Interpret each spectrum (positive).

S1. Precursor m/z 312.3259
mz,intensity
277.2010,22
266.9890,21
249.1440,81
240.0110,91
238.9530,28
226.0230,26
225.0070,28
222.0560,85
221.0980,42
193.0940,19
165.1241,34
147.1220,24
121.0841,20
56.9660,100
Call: Ion formula probably C20H42NO+. May be an in-source fragment. Much of the strong signal is not assigned to this ion. Retention time: 36.6 min.

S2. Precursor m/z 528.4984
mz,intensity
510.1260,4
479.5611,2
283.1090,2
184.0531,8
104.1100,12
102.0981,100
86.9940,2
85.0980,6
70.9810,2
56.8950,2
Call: Ion formula probably C32H66NO4+. Much of the strong signal is not assigned to this ion. Retention time: 36.6 min.

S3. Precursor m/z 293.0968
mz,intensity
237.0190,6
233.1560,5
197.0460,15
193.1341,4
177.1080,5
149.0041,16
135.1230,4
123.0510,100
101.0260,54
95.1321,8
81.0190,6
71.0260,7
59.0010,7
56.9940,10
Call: Ion formula probably C19H14FO2+. This scan alone may not settle the call. Much of the strong signal is not assigned to this ion. Retention time: 36.6 min.

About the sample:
Source: Homo sapiens
Mass spectrometer: Orbitrap Eclipse
Sample: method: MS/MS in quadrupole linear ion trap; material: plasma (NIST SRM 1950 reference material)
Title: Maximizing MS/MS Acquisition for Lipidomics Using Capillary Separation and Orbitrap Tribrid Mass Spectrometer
